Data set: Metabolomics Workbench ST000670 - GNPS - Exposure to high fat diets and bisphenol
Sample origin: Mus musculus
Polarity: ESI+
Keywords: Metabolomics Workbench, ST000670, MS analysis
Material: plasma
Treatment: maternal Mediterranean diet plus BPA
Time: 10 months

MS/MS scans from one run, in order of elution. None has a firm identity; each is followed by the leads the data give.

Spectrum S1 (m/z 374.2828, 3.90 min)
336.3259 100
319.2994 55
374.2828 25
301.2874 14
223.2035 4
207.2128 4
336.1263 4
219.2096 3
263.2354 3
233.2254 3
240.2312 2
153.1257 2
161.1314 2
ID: Tentative composition C22H41KNO+. Another ion of the same compound would help confirm this. Some main peaks are unassigned, so the spectrum may be mixed.

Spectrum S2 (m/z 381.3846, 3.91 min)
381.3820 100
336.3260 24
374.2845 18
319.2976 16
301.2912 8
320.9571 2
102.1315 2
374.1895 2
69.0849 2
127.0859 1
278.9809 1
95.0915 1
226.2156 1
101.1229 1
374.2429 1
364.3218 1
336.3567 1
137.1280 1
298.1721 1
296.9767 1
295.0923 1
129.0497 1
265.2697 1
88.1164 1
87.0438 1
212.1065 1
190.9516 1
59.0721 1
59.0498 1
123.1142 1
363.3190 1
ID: The ion is C24H49N2O+. This scan alone may not settle the call.

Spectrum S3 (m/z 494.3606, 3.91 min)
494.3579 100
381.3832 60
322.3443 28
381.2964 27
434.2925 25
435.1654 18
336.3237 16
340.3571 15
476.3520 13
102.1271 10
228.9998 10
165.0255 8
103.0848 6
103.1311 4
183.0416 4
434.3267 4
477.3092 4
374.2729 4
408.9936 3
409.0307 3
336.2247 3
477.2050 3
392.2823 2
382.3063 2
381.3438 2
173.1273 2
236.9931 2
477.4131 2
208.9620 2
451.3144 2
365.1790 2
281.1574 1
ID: Tentative composition C25H53NO6P+. This scan alone may not settle the call.

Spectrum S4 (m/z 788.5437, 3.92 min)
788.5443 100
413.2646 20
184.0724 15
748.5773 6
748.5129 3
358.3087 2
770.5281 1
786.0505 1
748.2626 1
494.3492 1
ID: Tentative composition C42H79NO10P+. Class: Glycerophospholipids. Confidence 0.72.
Peak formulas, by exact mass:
- 184.0724: C5H15NO4P+
- 358.3087: C24H40NO+
- 413.2646: C19H42O7P+
- 748.5129: C39H75NO10P+ (loss of C3H4)
- 770.5281: C42H77NO9P+ (loss of H2O)
- 788.5443: precursor

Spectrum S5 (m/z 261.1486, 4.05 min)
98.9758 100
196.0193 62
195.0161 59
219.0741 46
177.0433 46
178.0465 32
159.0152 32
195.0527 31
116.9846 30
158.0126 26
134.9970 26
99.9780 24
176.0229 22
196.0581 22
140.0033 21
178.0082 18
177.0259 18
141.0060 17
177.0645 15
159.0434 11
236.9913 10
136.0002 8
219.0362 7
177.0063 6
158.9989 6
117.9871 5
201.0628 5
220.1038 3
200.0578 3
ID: Tentative composition C16H21O3+. Another ion of the same compound would help confirm this.

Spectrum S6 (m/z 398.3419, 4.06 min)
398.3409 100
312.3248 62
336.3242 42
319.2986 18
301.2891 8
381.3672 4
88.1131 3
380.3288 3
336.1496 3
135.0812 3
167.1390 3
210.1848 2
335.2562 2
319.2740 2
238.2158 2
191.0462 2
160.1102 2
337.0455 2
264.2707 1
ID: Tentative composition C27H44NO+.

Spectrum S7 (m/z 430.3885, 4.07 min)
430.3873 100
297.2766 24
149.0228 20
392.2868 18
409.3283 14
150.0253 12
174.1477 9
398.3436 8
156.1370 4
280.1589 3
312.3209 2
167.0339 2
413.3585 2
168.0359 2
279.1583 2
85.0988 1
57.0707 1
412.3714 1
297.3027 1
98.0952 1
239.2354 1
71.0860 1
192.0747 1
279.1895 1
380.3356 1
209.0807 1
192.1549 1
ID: Ion C25H52NO4+, likely [M+H]+ of C25H51NO4; structure open.

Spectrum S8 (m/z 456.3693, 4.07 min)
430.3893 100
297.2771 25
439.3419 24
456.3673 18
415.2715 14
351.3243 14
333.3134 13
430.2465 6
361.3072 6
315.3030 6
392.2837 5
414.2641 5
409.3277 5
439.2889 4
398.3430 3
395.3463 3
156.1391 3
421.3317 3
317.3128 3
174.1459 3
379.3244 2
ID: Tentative composition C26H50NO5+. This scan alone may not settle the call. Some main peaks are unassigned, so the spectrum may be mixed.

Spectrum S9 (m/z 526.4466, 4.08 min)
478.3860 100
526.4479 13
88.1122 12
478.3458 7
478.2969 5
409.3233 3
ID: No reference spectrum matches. Tentative formulas, best first: C31H60NO5+ (62% of fragment height). Small ions: 88.1122 C5H14N+.

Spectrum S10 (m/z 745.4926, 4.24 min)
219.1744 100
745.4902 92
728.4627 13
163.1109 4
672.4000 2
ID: Tentatively CC(C)(C)c1cc(Cn2c(=O)n(Cc3cc(C(C)(C)C)c(O)c(C(C)(C)C)c3)c(=O)n(Cc3cc(C(C)(C)C)c(O)c(C(C)(C)C)c3)c2=O)ccc1O (C44H61N3O6, [M+NH4]+). Confidence 0.67.
Peak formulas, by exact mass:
- 219.1744: C15H23O+
- 728.4627: C44H62N3O6+ (loss of NH3)
- 745.4902: precursor
Ranked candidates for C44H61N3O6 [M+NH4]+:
- CC(C)(C)c1cc(Cn2c(=O)n(Cc3cc(C(C)(C)C)c(O)c(C(C)(C)C)c3)c(=O)n(Cc3cc(C(C)(C)C)c(O)c(C(C)(C)C)c3)c2=O)ccc1O: 0.67
- not listed: 0.33

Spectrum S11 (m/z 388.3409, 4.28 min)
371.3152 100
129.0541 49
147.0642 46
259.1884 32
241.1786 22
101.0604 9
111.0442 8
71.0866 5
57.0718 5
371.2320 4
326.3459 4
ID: [M+NH4]+ of C22H42O4, probably Di(2-ethylhexyl) adipate, CCCCC(CC)COC(=O)CCCCC(=O)OCC(CC)CCCC. Class: Fatty Acyls. Confidence 0.85.
Peak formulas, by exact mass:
- 71.0866: C5H11+
- 101.0604: C5H9O2+
- 111.0442: C6H7O2+
- 129.0541: C6H9O3+
- 147.0642: C6H11O4+
- 259.1884: C14H27O4+
- 371.3152: C22H43O4+ (loss of NH3)
Ranked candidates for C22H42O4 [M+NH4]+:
- Di(2-ethylhexyl) adipate, CCCCC(CC)COC(=O)CCCCC(=O)OCC(CC)CCCC: 0.85
- Dioctyl adipate, CCCCCCCCOC(=O)CCCCC(=O)OCCCCCCCC: 0.07
- not listed: 0.08

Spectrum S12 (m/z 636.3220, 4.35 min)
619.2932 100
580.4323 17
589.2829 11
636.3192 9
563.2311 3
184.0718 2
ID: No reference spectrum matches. Tentative formulas, best first: C29H50NO14+ (77% of fragment height); C33H50NO9S+ (77% of fragment height); C36H46NO9+ (77% of fragment height). Neutral losses: NH3 to 619.2932.

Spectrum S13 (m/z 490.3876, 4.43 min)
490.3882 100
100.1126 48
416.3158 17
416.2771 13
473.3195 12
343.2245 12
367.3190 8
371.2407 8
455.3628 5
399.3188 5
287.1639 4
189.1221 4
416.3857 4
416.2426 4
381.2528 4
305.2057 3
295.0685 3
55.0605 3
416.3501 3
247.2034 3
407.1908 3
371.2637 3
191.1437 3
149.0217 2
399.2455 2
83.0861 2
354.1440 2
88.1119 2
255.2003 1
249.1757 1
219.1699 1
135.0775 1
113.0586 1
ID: Tentative composition C30H52NO4+. This scan alone may not settle the call. Confidence 0.84.
Peak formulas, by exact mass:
- 100.1126: C6H14N+
- 191.1437: C13H19O+
- 367.3190: C23H43O3+
- 416.3158: C26H42NO3+ (loss of C4H10O)
- 416.3501: C27H46NO2+ (loss of C3H6O2)
- 490.3882: precursor

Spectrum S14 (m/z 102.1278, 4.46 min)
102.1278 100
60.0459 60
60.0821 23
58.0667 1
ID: Tentative composition C6H16N+.

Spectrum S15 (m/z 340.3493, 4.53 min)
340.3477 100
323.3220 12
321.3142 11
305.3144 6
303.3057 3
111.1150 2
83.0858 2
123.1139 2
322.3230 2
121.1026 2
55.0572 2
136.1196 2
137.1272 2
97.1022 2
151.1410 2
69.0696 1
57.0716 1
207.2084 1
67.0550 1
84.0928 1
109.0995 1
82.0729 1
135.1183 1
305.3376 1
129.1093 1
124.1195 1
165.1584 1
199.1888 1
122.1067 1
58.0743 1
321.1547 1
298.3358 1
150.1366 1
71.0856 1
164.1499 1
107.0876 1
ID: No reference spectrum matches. Formula: undetermined. Neutral losses: NH3 to 323.3220. Small ions: 97.1022 C7H13+, 83.0858 C6H11+, 71.0856 C5H11+, 69.0696 C5H9+, 67.0550 C5H7+.

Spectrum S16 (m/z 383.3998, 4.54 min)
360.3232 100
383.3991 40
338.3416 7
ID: The ion is C24H51N2O+. This scan alone may not settle the call. Some main peaks are unassigned, so the spectrum may be mixed.
